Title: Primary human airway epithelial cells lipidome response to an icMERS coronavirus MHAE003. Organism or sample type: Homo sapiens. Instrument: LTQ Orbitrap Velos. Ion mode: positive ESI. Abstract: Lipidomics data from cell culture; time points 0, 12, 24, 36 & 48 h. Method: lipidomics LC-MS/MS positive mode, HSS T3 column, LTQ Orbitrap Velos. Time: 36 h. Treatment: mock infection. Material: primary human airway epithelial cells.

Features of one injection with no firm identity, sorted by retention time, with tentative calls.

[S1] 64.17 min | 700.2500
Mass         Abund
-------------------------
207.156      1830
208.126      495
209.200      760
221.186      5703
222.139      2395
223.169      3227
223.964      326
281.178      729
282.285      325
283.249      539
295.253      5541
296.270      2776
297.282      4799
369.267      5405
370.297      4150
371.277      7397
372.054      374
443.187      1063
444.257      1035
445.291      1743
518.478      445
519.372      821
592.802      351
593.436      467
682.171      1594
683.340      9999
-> Reads as siloxane background ion. This scan alone may not settle the call. Estimated probability 0.93.

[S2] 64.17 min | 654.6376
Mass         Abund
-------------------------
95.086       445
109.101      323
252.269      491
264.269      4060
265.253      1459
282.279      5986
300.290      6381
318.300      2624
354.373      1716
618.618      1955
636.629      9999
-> Probably Cer 41:0;O3, C41H83NO4, as [M+H]+. Estimated probability 0.78.
Peaks: m/z 95.086 C7H11+ | m/z 252.269 C17H34N+ | m/z 264.269 C18H34N+ | m/z 265.253 C18H33O+ | m/z 282.279 C18H36NO+ | m/z 300.290 C18H38NO2+ | m/z 318.300 C18H40NO3+ | m/z 354.373 C23H48NO+ | m/z 618.618 C41H80NO2+ loss of 2 H2O | m/z 636.629 C41H82NO3+ loss of H2O

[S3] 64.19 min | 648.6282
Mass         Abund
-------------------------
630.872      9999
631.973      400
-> Ion formula C42H82NO3+; adduct and structure open. This scan alone may not settle the call. Much of the strong signal is not assigned to this ion.

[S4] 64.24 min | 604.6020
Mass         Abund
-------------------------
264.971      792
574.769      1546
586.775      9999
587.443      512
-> Ion formula C40H78NO2+; adduct and structure open. This scan alone may not settle the call. Much of the strong signal is not assigned to this ion.

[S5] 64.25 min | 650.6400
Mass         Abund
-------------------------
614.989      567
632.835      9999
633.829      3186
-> Reads as inorganic or metal-containing ion. Estimated probability 0.65.

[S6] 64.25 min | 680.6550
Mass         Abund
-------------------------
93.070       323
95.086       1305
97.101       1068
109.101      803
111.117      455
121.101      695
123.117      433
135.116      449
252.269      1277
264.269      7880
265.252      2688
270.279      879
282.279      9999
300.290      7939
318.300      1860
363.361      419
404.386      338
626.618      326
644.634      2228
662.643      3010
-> Tentatively the lipid Cer 43:1;O3 (C43H85NO4, [M+H]+). Estimated probability 0.52.
Peaks: m/z 95.086 C7H11+ | m/z 97.101 C7H13+ | m/z 109.101 C8H13+ | m/z 111.117 C8H15+ | m/z 121.101 C9H13+ | m/z 123.117 C9H15+ | m/z 135.116 C10H15+ | m/z 252.269 C17H34N+ | m/z 264.269 C18H34N+ | m/z 265.252 C18H33O+ | m/z 270.279 C17H36NO+ | m/z 282.279 C18H36NO+ | m/z 300.290 C18H38NO2+ | m/z 318.300 C18H40NO3+ | m/z 363.361 C25H47O+ | m/z 644.634 C43H82NO2+ loss of 2 H2O | m/z 662.643 C43H84NO3+ loss of H2O

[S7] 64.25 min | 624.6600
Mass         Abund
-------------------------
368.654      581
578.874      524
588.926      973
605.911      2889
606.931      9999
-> Reads as inorganic or metal-containing ion. Estimated probability 0.65.

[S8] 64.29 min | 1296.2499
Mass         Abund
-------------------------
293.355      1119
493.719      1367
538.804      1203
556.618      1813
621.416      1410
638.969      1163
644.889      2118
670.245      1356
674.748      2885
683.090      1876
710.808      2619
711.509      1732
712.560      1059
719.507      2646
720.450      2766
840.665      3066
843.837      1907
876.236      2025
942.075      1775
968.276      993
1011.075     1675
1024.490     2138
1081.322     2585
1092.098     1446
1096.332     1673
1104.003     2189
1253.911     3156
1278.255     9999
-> Ion formula probably C84H163N2O6+. This ion alone may not settle the call. Much of the strong signal is not assigned to this ion.

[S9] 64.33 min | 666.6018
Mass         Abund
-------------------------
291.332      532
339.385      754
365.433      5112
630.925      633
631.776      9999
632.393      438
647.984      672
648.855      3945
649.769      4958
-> Ion formula C41H80NO5+; adduct and structure open. This scan alone may not settle the call. Much of the strong signal is not assigned to this ion.

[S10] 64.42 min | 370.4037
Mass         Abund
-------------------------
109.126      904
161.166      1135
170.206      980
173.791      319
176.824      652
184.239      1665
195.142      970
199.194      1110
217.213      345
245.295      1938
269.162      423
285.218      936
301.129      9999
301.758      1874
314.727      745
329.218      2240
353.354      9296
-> Ion formula C24H52NO+; adduct and structure open. This scan alone may not settle the call. Much of the strong signal is not assigned to this ion.

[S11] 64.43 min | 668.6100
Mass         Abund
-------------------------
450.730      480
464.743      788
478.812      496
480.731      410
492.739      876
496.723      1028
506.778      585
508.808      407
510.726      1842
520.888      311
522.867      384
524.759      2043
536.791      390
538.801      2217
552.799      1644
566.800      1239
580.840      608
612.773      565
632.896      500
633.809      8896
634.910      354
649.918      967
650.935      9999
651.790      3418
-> Reads as inorganic or metal-containing ion. Estimated probability 0.65.

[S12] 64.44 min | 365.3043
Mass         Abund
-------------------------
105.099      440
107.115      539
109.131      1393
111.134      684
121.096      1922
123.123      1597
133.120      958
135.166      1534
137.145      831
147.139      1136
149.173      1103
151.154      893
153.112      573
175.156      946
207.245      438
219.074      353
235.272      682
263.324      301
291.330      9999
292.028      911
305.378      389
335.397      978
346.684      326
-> Ion formula C23H41O3+; adduct and structure open. This scan alone may not settle the call. Much of the strong signal is not assigned to this ion.

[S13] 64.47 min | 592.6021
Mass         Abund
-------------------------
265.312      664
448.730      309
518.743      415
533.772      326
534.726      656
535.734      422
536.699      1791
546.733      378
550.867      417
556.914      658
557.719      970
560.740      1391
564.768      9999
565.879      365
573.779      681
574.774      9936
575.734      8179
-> Reads as inorganic or metal-containing ion. Estimated probability 0.65.

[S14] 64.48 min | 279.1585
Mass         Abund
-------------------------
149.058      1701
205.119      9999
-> Ion formula probably C16H23O4+. Much of the strong signal is not assigned to this ion.

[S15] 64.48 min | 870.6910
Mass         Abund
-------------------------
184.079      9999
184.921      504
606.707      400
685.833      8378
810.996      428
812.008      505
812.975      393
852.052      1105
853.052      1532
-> Ion formula probably C50H97NO8P+. This scan alone may not settle the call. Much of the strong signal is not assigned to this ion.

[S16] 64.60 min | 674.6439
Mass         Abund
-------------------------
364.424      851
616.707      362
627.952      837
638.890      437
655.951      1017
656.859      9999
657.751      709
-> Reads as inorganic or metal-containing ion. Estimated probability 0.65.

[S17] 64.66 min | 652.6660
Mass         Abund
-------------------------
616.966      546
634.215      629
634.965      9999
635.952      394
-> Reads as inorganic or metal-containing ion. Estimated probability 0.65.

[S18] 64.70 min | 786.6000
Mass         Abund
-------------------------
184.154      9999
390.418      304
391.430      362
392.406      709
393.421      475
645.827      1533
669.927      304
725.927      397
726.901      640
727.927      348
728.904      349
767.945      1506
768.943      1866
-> Ion formula probably C44H85NO8P+. Much of the strong signal is not assigned to this ion.

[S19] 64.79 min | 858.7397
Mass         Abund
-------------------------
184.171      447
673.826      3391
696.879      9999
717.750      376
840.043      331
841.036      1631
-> Ion formula probably C50H100NO9+. Much of the strong signal is not assigned to this ion.
